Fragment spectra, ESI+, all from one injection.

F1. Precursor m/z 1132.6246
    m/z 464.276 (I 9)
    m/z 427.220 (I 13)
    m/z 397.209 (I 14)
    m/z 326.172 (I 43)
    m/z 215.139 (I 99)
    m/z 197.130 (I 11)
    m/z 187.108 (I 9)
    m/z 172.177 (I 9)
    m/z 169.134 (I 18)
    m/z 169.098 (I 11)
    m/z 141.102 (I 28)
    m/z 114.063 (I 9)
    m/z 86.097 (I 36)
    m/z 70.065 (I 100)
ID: Fragments with one fitting formula: 169.134 C9H17N2O+, 169.098 C8H13N2O2+, 141.102 C7H13N2O+, 86.097 C5H12N+, 70.065 C4H8N+. Observed at 3.7 min.

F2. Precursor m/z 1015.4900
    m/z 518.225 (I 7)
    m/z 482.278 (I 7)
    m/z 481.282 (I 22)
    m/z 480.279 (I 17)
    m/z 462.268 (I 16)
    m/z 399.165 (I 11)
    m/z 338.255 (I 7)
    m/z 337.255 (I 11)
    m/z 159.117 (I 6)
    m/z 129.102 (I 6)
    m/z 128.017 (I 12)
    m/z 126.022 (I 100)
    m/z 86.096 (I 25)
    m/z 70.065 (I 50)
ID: Fragments with one fitting formula: 159.117 C12H15+, 86.096 C5H12N+, 70.065 C4H8N+. Observed at 3.7 min.

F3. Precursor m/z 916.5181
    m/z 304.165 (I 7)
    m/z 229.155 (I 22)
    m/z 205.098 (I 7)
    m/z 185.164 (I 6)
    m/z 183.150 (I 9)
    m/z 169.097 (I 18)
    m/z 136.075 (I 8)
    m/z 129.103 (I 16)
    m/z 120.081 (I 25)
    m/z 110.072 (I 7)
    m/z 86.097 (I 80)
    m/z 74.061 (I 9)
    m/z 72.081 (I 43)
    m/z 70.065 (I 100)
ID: Fragments with one fitting formula: 120.081 C8H10N+, 110.072 C5H8N3+, 86.097 C5H12N+, 74.061 C3H8NO+, 72.081 C4H10N+, 70.065 C4H8N+. Observed at 3.7 min.

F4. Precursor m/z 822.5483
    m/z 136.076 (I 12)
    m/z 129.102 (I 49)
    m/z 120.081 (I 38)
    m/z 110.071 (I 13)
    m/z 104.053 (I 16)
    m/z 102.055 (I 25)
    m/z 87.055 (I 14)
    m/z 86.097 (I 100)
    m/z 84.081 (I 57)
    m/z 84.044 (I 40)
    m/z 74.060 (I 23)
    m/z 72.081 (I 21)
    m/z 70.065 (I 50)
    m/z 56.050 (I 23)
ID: Fragments with one fitting formula: 136.076 C8H10NO+, 120.081 C8H10N+, 110.071 C5H8N3+, 102.055 C4H8NO2+, 87.055 C3H7N2O+, 86.097 C5H12N+, 84.081 C5H10N+, 84.044 C4H6NO+, 74.060 C3H8NO+, 72.081 C4H10N+, 70.065 C4H8N+, 56.050 C3H6N+. Observed at 4.3 min.

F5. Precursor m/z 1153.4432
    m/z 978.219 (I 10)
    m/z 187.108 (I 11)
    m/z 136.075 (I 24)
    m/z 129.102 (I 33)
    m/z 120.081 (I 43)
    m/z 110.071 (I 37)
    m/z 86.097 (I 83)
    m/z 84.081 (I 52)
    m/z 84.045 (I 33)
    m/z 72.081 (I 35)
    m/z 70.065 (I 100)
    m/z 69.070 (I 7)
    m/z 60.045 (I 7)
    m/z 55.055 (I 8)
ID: Fragments with one fitting formula: 120.081 C8H10N+, 110.071 C5H8N3+, 86.097 C5H12N+, 84.081 C5H10N+, 84.045 C4H6NO+, 72.081 C4H10N+, 70.065 C4H8N+, 69.070 C5H9+, 60.045 C2H6NO+, 55.055 C4H7+. Observed at 4.4 min.

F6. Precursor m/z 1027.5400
    m/z 159.092 (I 18) <C10H11N2+>
    m/z 141.102 (I 12) <C7H13N2O+>
    m/z 136.076 (I 23) <C8H10NO+>
    m/z 130.066 (I 7) <C9H8N+>
    m/z 129.102 (I 50)
    m/z 120.081 (I 26) <C8H10N+>
    m/z 110.072 (I 36) <C5H8N3+>
    m/z 101.071 (I 7) <C4H9N2O+>
    m/z 86.097 (I 100) <C5H12N+>
    m/z 84.081 (I 47) <C5H10N+>
    m/z 84.045 (I 26) <C4H6NO+>
    m/z 72.081 (I 42) <C4H10N+>
    m/z 70.065 (I 89) <C4H8N+>
    m/z 60.045 (I 8) <C2H6NO+>
ID: Ion formula probably C56H71N10O9+. Confidence 0.52. Observed at 4.5 min.

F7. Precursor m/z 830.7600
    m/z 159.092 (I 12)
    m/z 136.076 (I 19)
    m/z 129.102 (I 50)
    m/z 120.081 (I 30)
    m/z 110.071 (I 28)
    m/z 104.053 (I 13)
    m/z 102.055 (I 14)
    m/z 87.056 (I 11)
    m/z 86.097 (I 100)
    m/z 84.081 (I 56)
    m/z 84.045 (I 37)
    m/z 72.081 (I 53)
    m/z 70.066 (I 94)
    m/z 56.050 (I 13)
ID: Fragments with one fitting formula: 159.092 C10H11N2+, 136.076 C8H10NO+, 120.081 C8H10N+, 110.071 C5H8N3+, 102.055 C4H8NO2+, 87.056 C3H7N2O+, 86.097 C5H12N+, 84.081 C5H10N+, 84.045 C4H6NO+, 72.081 C4H10N+, 70.066 C4H8N+, 56.050 C3H6N+. Observed at 4.6 min.

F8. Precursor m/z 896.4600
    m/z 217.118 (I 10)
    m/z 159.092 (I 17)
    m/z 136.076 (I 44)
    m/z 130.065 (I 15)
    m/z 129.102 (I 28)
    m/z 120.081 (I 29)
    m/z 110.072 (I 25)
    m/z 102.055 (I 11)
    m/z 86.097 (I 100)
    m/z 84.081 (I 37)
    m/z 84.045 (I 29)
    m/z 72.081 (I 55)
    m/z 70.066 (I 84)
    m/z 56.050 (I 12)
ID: Fragments with one fitting formula: 159.092 C10H11N2+, 136.076 C8H10NO+, 130.065 C9H8N+, 120.081 C8H10N+, 110.072 C5H8N3+, 102.055 C4H8NO2+, 86.097 C5H12N+, 84.081 C5H10N+, 84.045 C4H6NO+, 72.081 C4H10N+, 70.066 C4H8N+, 56.050 C3H6N+. Observed at 4.6 min.

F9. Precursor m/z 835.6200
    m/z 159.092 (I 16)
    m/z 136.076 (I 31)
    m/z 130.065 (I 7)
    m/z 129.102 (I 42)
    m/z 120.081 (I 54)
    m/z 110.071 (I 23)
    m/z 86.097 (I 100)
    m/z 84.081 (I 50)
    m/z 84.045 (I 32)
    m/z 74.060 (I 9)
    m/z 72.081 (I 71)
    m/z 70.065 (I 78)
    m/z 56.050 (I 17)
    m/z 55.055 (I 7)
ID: Fragments with one fitting formula: 159.092 C10H11N2+, 136.076 C8H10NO+, 130.065 C9H8N+, 120.081 C8H10N+, 110.071 C5H8N3+, 86.097 C5H12N+, 84.081 C5H10N+, 84.045 C4H6NO+, 74.060 C3H8NO+, 72.081 C4H10N+, 70.065 C4H8N+, 56.050 C3H6N+, 55.055 C4H7+. Observed at 4.9 min.

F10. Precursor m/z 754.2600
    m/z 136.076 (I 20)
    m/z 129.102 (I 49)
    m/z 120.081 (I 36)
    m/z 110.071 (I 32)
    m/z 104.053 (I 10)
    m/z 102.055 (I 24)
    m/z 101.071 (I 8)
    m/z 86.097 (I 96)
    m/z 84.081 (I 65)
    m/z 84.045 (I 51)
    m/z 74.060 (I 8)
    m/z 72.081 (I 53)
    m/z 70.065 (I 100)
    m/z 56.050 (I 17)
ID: Candidate ion formulas, none certain: C40H40N3O12+ (94% of fragment height). Fragments with one fitting formula: 136.076 C8H10NO+, 120.081 C8H10N+, 110.071 C5H8N3+, 102.055 C4H8NO2+, 101.071 C4H9N2O+, 86.097 C5H12N+, 84.081 C5H10N+, 84.045 C4H6NO+, 74.060 C3H8NO+, 72.081 C4H10N+, 70.065 C4H8N+, 56.050 C3H6N+. Observed at 5.2 min.

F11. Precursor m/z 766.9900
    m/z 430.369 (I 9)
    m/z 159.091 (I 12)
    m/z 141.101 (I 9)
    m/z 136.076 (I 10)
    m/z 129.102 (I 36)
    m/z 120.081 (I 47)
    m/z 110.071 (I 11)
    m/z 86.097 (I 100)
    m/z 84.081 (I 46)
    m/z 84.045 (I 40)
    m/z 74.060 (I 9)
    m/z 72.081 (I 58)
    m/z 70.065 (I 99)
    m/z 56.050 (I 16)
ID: Fragments with one fitting formula: 159.091 C10H11N2+, 136.076 C8H10NO+, 120.081 C8H10N+, 110.071 C5H8N3+, 86.097 C5H12N+, 84.081 C5H10N+, 84.045 C4H6NO+, 74.060 C3H8NO+, 72.081 C4H10N+, 70.065 C4H8N+, 56.050 C3H6N+. Observed at 5.3 min.

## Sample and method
Sample origin: Mus musculus
MS platform: Q Exactive
Run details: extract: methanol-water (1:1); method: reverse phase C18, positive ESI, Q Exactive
Dataset: ABX 3D Mouse Plates 1-16
Tags: 3DMouse
Accession: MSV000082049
